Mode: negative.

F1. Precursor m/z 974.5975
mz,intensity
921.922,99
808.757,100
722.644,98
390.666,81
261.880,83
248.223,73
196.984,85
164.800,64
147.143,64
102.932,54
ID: Tentative composition C48H89NNaO17-. Another ion of the same compound would help confirm this. Much of the strong signal is not assigned to this ion. Retention time: 386 s. Energy setting: 35.

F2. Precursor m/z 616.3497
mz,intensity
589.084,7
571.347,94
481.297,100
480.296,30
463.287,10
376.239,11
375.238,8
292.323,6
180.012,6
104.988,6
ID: Tentative formulas, best first: C27H55NO12P-, score 0.15. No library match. Retention time: 387 s. Energy setting: 35.

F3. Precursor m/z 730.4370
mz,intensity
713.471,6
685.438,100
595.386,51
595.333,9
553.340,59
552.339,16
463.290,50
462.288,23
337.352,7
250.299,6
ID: Tentative formulas, best first: C37H64NO13-, score 0.25. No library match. Retention time: 387 s. Energy setting: 35.

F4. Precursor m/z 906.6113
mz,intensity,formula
860.607,100,C46H86NO13-
633.088,15,
310.861,16,
191.212,13,
188.941,12,
152.023,14,
99.887,9,
ID: Tentative composition C47H88NO15-. This scan alone may not settle the call. Retention time: 389 s. Energy setting: 35.

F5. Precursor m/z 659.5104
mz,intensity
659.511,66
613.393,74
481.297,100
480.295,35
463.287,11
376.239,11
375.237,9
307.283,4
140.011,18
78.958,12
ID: Tentative composition C36H72N2O6P-. Much of the strong signal is not assigned to this ion. The spectrum may be mixed. Retention time: 389 s. Energy setting: 35.

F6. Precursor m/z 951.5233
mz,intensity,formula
687.544,10,
572.526,9,
317.237,7,
248.959,30,
219.193,6,
180.972,13,
180.912,9,
175.048,6,
164.813,6,
112.985,100,C2H2NaO4-
ID: Tentatively the lipid PI 38:5 (C47H81O13P, [M-H+HCOONa]-). Another ion of the same compound would help confirm this. Retention time: 390 s. Energy setting: 35.

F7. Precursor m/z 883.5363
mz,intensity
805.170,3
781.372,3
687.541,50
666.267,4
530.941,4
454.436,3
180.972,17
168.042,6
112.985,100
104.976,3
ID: Tentative composition C47H80O13P-. This scan alone may not settle the call. Much of the strong signal is not assigned to this ion. Retention time: 391 s. Energy setting: 35.

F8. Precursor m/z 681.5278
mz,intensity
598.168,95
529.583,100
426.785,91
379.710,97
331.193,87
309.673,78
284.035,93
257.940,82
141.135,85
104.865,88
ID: Composition C40H73O8-; not identified further. This scan alone may not settle the call. Much of the strong signal is not assigned to this ion. Retention time: 392 s. Energy setting: 35.

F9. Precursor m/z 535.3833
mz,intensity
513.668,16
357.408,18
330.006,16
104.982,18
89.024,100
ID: Tentative formulas, best first: C28H55O9-, score 0.25. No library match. Retention time: 393 s. Energy setting: 35.

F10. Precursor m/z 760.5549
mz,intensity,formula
714.550,100,C40H76NO9-
674.671,13,
584.493,14,C34H66NO6-
552.498,17,C34H66NO4-
492.574,13,
303.361,13,
270.801,14,
236.221,11,
212.912,14,
104.909,10,
ID: Composition C41H78NO11-; not identified further. Class: Sphingolipids. This scan alone may not settle the call. Retention time: 393 s. Energy setting: 35.

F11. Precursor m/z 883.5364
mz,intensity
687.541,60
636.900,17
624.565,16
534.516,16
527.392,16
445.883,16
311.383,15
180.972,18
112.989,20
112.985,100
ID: Tentative composition C47H80O13P-. This scan alone may not settle the call. Much of the strong signal is not assigned to this ion. Retention time: 395 s. Energy setting: 35.

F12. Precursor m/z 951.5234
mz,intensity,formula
675.417,37,
490.464,29,
422.177,31,
371.941,27,
248.911,28,
237.928,25,
197.764,23,
189.098,25,
126.009,22,
112.985,100,C2H2NaO4-
ID: Tentatively the lipid PI 38:5 (C47H81O13P, [M-H+HCOONa]-). Another ion of the same compound would help confirm this. Retention time: 395 s. Energy setting: 35.

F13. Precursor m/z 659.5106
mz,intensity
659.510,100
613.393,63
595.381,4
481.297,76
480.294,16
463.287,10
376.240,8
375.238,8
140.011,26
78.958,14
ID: Tentative composition C36H72N2O6P-. Much of the strong signal is not assigned to this ion. Retention time: 395 s. Energy setting: 35.

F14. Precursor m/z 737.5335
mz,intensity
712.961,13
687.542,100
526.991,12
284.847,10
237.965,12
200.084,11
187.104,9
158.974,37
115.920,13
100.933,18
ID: Composition C39H72F3N2O7-; not identified further. Another ion of the same compound would help confirm this. Much of the strong signal is not assigned to this ion. Retention time: 395 s. Energy setting: 35.

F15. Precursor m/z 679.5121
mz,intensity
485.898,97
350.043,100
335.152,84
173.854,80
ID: Composition C40H71O8-; not identified further. This scan alone may not settle the call. Retention time: 395 s. Energy setting: 35.

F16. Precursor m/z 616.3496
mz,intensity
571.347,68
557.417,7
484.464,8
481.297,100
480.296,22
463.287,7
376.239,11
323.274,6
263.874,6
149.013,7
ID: Tentative formulas, best first: C31H54NO9S-, score 0.22. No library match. Retention time: 396 s. Energy setting: 35.

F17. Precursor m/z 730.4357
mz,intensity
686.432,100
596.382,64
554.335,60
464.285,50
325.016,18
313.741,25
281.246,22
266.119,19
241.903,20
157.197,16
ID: Tentative formulas, best first: C34H70NO11P2-, score 0.35. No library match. Retention time: 396 s. Energy setting: 35.

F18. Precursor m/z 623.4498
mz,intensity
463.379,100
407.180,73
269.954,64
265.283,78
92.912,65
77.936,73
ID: Tentative composition C34H62F3O6-. Another ion of the same compound would help confirm this. Much of the strong signal is not assigned to this ion. Retention time: 396 s. Energy setting: 35.

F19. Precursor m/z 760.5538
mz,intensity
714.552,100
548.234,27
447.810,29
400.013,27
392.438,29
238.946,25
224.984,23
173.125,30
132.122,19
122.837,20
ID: Composition C41H78NO11-; not identified further. This scan alone may not settle the call. Much of the strong signal is not assigned to this ion. Retention time: 396 s. Energy setting: 35.

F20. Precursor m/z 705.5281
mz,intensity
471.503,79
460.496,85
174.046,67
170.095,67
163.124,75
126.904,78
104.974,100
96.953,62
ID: Tentative composition C42H73O8-. This scan alone may not settle the call. Much of the strong signal is not assigned to this ion. Retention time: 396 s. Energy setting: 35.

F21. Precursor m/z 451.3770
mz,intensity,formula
451.378,87,C28H51O4- precursor
181.086,100,C10H13O3-
166.826,15,
152.992,15,
129.890,15,
110.126,14,
ID: Tentative composition C28H51O4-. This scan alone may not settle the call. Retention time: 397 s. Energy setting: 35.

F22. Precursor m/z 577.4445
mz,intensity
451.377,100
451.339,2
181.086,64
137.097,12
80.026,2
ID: Tentative formulas, best first: C35H61O6-, score 0.76. If right, neutral C35H62O6, [M-H]-. Under C35H61O6-: fragment formulas: 451.377 C28H51O4-, 181.086 C10H13O3-, 137.097 C9H13O-. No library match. Retention time: 397 s. Energy setting: 35.

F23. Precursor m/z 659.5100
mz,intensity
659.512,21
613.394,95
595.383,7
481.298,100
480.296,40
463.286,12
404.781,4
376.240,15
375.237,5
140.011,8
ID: Tentative composition C36H72N2O6P-. Much of the strong signal is not assigned to this ion. The spectrum may be mixed. Retention time: 399 s. Energy setting: 35.

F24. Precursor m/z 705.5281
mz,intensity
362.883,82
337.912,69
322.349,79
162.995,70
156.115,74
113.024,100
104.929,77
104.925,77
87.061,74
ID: Tentative composition C42H73O8-. This scan alone may not settle the call. Much of the strong signal is not assigned to this ion. Retention time: 400 s. Energy setting: 35.

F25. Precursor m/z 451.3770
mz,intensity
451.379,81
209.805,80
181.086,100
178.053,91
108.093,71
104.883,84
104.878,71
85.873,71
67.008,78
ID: Tentative composition C28H51O4-. This scan alone may not settle the call. Much of the strong signal is not assigned to this ion. The spectrum may be mixed. Retention time: 400 s. Energy setting: 35.

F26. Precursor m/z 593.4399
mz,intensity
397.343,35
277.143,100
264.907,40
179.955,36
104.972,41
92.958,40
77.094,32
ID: Tentative composition C35H61O7-. This scan alone may not settle the call. Much of the strong signal is not assigned to this ion. Retention time: 401 s. Energy setting: 35.

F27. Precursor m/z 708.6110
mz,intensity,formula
662.610,100,C42H80NO4-
231.249,20,
104.914,31,
104.910,21,
ID: Tentative composition C43H82NO6-. Retention time: 403 s. Energy setting: 35.

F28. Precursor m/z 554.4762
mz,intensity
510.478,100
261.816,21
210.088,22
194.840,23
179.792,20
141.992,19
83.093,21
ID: Composition C33H64NO5-; not identified further. This scan alone may not settle the call. Much of the strong signal is not assigned to this ion. Retention time: 403 s. Energy setting: 35.

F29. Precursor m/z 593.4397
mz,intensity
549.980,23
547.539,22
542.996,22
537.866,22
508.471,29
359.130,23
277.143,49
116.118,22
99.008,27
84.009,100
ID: Tentative composition C35H61O7-. This scan alone may not settle the call. Much of the strong signal is not assigned to this ion. The spectrum may be mixed. Retention time: 404 s. Energy setting: 35.

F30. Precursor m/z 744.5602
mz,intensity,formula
698.554,100,C40H76NO8-
692.806,8,
536.503,16,C34H66NO3-
469.305,9,
300.305,8,
289.040,10,
240.204,7,
231.811,8,
203.167,8,
162.185,7,
ID: Composition C41H78NO10-; not identified further. This scan alone may not settle the call. Retention time: 405 s. Energy setting: 35.

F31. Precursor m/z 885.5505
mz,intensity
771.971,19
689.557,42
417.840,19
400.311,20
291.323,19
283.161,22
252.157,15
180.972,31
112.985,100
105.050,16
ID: Tentative composition C47H82O13P-. This scan alone may not settle the call. Much of the strong signal is not assigned to this ion. Retention time: 406 s. Energy setting: 35.

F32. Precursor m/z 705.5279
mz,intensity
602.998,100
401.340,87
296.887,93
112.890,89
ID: Tentative composition C42H73O8-. This scan alone may not settle the call. Much of the strong signal is not assigned to this ion. Retention time: 406 s. Energy setting: 35.

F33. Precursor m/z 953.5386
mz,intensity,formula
780.187,17,
460.117,15,
382.304,16,
351.196,16,
331.696,15,
314.830,16,
274.925,16,
248.959,27,
180.972,21,
112.985,100,C2H2NaO4-
ID: Tentatively the lipid PI 38:4 (C47H83O13P, [M-H+HCOONa]-). Another ion of the same compound would help confirm this. Retention time: 407 s. Energy setting: 35.

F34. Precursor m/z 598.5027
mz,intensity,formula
561.204,32,
552.497,43,C34H66NO4-
454.111,29,
340.285,36,C20H38NO3-
334.322,31,
139.825,29,
110.892,30,
94.935,29,
89.024,100,C3H5O3-
ID: Tentative composition C35H68NO6-. Retention time: 408 s. Energy setting: 35.

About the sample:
Organism or sample type: Homo sapiens
Instrument: Obitrap ID-X Tribrid
Run details: clinical group: deceased body donor; material: tibial bone; method: HILIC, negative ESI, metabolomics; decomposition stage: Fresh; time: 2-10 days (fresh, pre-placement)
Dataset: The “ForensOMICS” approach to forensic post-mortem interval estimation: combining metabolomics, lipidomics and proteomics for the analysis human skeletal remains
